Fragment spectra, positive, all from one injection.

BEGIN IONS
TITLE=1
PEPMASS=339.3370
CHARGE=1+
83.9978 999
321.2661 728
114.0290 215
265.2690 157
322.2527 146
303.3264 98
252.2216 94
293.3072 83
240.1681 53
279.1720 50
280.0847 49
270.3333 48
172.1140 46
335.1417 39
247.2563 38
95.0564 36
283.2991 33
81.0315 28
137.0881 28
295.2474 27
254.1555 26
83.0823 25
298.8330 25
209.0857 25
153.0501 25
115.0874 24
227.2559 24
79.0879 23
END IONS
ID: The ion is C21H43N2O+. This scan alone may not settle the call. Much of the strong signal is not assigned to this ion. Elutes at 409 s.

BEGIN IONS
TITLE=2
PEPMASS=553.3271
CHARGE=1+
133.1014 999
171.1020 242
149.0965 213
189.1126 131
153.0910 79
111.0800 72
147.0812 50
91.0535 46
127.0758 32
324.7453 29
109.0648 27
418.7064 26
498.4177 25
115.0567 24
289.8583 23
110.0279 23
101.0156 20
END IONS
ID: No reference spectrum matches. No confident formula. Low-mass fragments fit 171.1020 C9H15O3+, 149.0965 C10H13O+, 133.1014 C10H13+. Elutes at 465 s.

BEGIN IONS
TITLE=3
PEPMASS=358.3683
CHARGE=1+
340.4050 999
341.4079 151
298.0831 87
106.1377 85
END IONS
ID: Ion formula probably C22H48NO2+. Elutes at 869 s.

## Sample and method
Organism: Homo sapiens
Instrument: LTQ Orbitrap Velos
Material: cultured cells (lipid extract)
Genotype: empty vector control
Strain: HEK293T cell line
Method: positive ion mode lipidomics, LC-MS/MS
Data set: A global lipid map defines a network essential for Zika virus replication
Tags: lipidomics, Zika virus
Repository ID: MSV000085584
